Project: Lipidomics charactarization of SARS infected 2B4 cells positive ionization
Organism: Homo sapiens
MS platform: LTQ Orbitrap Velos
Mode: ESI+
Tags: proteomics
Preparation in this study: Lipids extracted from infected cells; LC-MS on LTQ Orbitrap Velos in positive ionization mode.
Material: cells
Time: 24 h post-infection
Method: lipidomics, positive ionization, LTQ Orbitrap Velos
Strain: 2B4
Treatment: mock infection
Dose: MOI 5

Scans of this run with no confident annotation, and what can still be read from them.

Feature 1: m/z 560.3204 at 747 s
101.0594 10 C5H9O2+
111.0437 38 C6H7O2+
119.0850 6 C9H11+
129.0541 35 C6H9O3+
173.0954 63 C12H13O+
185.0801 20 C9H13O4+
185.1165 17 C10H17O3+
191.1060 100 C12H15O2+
259.1519 5 C13H23O5+
305.1526 6 C21H21O2+
323.1631 7 C21H23O3+
333.2376 3
334.2415 7
Interpretation: Likely formula C31H42O8 ([M+NH4]+, ion C31H46NO8+). Class: Benzene and substituted derivatives. (p = 0.72)

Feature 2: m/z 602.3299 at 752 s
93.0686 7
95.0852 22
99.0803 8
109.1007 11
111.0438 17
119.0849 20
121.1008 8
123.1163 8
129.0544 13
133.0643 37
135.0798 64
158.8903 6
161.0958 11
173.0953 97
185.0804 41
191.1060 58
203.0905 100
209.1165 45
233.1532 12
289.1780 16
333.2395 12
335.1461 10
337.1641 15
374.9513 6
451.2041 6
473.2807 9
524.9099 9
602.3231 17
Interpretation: Candidate ion formulas, none certain: C33H48NO9+ 0.69. Under C33H48NO9+: assigned ions: 337.1641 C18H25O6+, 335.1461 C18H23O6+, 289.1780 C18H25O3+, 233.1532 C15H21O2+, 209.1165 C12H17O3+, 203.0905 C9H15O5+, 191.1060 C12H15O2+, 185.0804 C9H13O4+, 173.0953 C12H13O+, 161.0958 C11H13O+, 135.0798 C9H11O+, 133.0643 C9H9O+, 129.0544 C6H9O3+, 123.1163 C9H15+, 121.1008 C9H13+, 119.0849 C9H11+, 111.0438 C6H7O2+, 109.1007 C8H13+, 99.0803 C6H11O+, 95.0852 C7H11+, 93.0686 C7H9+.

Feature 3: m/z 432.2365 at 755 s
98.9842 5
119.0852 5 C9H11+
135.0798 7 C9H11O+
173.0797 4 C8H13O4+
173.0947 5 C12H13O+
191.1059 100 C12H15O2+
191.1405 4
209.1166 5 C12H17O3+
233.1498 9
234.1531 3
265.1777 11 C16H25O3+
279.1917 9
361.2693 17
362.2717 16
371.1619 5
Interpretation: [M+NH4]+ of C24H30O6; a weak lead is CC(C)(c1ccc(OCC(O)COCC2CO2)cc1)c1ccc(OCC2CO2)cc1 or something close to it. Class: Benzene and substituted derivatives. (p = 0.51).
Chance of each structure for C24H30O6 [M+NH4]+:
- CC(C)(c1ccc(OCC(O)COCC2CO2)cc1)c1ccc(OCC2CO2)cc1 14%
- not listed 86%

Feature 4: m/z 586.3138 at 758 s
133.0642 3
135.0799 100 C9H11O+
173.0955 8 C12H13O+
191.1061 34 C12H15O2+
285.1475 23 C18H21O3+
325.1788 28 C21H25O3+
419.2196 11 C27H31O4+
475.2459 6 C30H35O5+
569.2877 26 C36H41O6+ loss of NH3
Interpretation: [M+NH4]+ of C36H40O6; a weak lead is CC(C)(c1ccc(O)cc1)c1ccc(OCC(O)COc2ccc(C(C)(C)c3ccc(OCC4CO4)cc3)cc2)cc1 or something close to it. (p = 0.50).
Chance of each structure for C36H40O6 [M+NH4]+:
- CC(C)(c1ccc(O)cc1)c1ccc(OCC(O)COc2ccc(C(C)(C)c3ccc(OCC4CO4)cc3)cc2)cc1 22%
- CC1(C)c2ccc(cc2)OCC(O)COc2ccc(cc2)C(C)(C)c2ccc(cc2)OCC(O)COc2ccc1cc2 22%
- not listed 56%

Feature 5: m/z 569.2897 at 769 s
135.0280 41 C4H7O5+
149.0124 4
159.0575 5
173.0647 8
191.0694 3
265.0959 24
283.1068 10
285.1273 90 C21H17O+
325.1627 100 C17H25O6+
327.1655 43
457.2349 9 C30H33O4+
475.2413 3
Interpretation: [M+H]+ of C36H40O6; a weak lead is CC(C)(c1ccc(O)cc1)c1ccc(OCC(O)COc2ccc(C(C)(C)c3ccc(OCC4CO4)cc3)cc2)cc1 or something close to it. Class: Benzene and substituted derivatives. This scan alone may not settle the call. (p = 0.50).
Chance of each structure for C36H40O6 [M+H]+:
- CC1(C)c2ccc(cc2)OCC(O)COc2ccc(cc2)C(C)(C)c2ccc(cc2)OCC(O)COc2ccc1cc2 22%
- CC(C)(c1ccc(O)cc1)c1ccc(OCC(O)COc2ccc(C(C)(C)c3ccc(OCC4CO4)cc3)cc2)cc1 18%
- not listed 60%

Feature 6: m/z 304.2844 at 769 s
102.0546 4 C4H8NO2+
118.0859 6 C5H12NO2+
122.0807 47 C4H12NO3+
256.2625 19 C16H34NO+ loss of CH4O2
286.2729 3 C17H36NO2+ loss of H2O
304.2836 100 precursor
Interpretation: [M+H]+ of C17H37NO3; a weak lead is N,N-bis(2-hydroxyethyl)tridecan-1-amine oxide, CCCCCCCCCCCCC[N+]([O-])(CCO)CCO or something close to it. (p = 0.51).
Chance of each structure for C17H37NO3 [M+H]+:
- N,N-bis(2-hydroxyethyl)tridecan-1-amine oxide, CCCCCCCCCCCCC[N+]([O-])(CCO)CCO 38%
- not listed 62%

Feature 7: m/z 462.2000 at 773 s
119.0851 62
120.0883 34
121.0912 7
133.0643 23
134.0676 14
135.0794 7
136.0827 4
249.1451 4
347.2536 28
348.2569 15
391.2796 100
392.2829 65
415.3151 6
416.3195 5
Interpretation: Best ion formula, uncertain: C26H28N3O5+. This scan alone may not settle the call.

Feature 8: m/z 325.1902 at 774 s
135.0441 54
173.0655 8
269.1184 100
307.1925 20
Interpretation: Candidate ion formulas, none certain: C20H25N2O2+ 0.12.

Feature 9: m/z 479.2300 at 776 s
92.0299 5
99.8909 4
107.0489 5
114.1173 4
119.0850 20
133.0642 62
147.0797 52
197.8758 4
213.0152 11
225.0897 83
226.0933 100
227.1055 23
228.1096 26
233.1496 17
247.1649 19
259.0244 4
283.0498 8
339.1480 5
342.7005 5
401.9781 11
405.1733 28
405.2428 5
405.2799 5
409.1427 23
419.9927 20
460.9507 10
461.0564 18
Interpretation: By mass alone: 119.0850 C9H11+, 107.0489 C7H7O+.

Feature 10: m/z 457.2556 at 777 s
119.0850 47 C9H11+
133.1006 17 C10H13+
135.0798 4 C9H11O+
161.1317 100 C12H17+
Interpretation: Best ion formula, uncertain: C27H37O6+. This scan alone may not settle the call. (p = 0.68)

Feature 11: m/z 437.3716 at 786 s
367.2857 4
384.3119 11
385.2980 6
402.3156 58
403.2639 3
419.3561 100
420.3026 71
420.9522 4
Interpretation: Best ion formula, uncertain: C26H49N2O3+. This scan alone may not settle the call. Much of the strong signal is not assigned to this ion.

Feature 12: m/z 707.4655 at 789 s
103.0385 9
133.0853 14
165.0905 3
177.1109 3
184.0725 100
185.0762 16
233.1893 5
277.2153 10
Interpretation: By mass alone: 133.0853 C6H13O3+, 103.0385 C4H7O3+.

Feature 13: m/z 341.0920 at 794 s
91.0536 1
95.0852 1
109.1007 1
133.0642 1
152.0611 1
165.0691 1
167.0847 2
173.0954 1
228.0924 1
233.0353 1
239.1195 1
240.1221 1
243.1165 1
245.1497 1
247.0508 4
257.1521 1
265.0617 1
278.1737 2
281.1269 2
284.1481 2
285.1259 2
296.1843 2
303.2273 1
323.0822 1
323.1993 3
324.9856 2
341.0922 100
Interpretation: Neutral losses: H2O to 323.0822, H3PO4 to 243.1165. By mass alone: 109.1007 C8H13+, 95.0852 C7H11+, 91.0536 C7H7+.

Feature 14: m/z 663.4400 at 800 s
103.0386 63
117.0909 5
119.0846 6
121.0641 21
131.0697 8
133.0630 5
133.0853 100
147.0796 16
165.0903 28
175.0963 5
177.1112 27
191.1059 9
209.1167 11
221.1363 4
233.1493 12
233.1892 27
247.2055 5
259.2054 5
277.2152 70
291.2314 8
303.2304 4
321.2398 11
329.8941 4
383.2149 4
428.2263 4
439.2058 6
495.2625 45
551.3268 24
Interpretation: By mass alone: 133.0853 C6H13O3+, 131.0697 C6H11O3+, 119.0846 C9H11+, 103.0386 C4H7O3+.

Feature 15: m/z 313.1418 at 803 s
91.0539 100 C7H7+
95.0850 5 C7H11+
115.0749 3
147.1160 13 C11H15+
149.0226 60 C8H5O3+
169.1008 5 C13H13+
171.1158 4
173.1319 13 C13H17+
197.1312 3
211.1462 14
215.1057 4
225.1259 4 C16H17O+ loss of C3H4O3
225.1631 20 C17H21+ loss of C2O4
257.0803 6 C15H13O4+ loss of C4H8
257.1318 10
267.1726 5
267.2093 52
271.1672 4
277.1974 3
285.1474 3
285.1823 3
295.1680 17
295.2059 14
304.2774 3
313.1381 25
Interpretation: Likely Benzyl butyl phthalate, CCCCOC(=O)c1ccccc1C(=O)OCc1ccccc1 or a close isomer (C19H20O4, [M+H]+). Class: Benzene and substituted derivatives. (p = 0.71).
Chance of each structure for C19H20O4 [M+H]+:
- Benzyl butyl phthalate, CCCCOC(=O)c1ccccc1C(=O)OCc1ccccc1 71%
- not listed 29%

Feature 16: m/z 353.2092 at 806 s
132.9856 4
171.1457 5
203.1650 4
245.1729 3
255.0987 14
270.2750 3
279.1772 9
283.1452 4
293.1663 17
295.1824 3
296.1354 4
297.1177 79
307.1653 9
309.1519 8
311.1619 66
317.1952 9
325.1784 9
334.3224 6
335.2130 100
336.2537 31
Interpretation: Best ion formula, uncertain: C23H29O3+. This scan alone may not settle the call. Much of the strong signal is not assigned to this ion.

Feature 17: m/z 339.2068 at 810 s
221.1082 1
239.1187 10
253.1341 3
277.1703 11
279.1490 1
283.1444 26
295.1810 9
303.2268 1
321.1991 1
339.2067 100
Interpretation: Candidate ion formulas, none certain: C19H32O3P+ 0.36; C20H32ClO2+ 0.16. Neutral losses: C4H8 to 283.1444.

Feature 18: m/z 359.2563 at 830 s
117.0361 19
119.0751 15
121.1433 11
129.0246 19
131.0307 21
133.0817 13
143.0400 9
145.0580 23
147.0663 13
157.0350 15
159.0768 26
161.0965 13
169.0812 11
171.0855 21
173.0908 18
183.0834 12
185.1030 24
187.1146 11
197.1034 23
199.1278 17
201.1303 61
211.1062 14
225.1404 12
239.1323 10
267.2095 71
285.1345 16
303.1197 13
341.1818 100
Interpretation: Best ion formula, uncertain: C23H35O3+. Much of the strong signal is not assigned to this ion.

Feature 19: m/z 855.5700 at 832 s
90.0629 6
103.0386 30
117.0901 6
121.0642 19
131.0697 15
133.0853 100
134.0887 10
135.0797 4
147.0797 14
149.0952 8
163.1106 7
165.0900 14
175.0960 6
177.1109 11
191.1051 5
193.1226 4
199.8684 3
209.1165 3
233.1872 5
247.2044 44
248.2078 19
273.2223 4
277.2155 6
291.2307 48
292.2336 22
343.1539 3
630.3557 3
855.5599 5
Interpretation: By mass alone: 133.0853 C6H13O3+, 131.0697 C6H11O3+, 121.0642 C8H9O+, 103.0386 C4H7O3+.
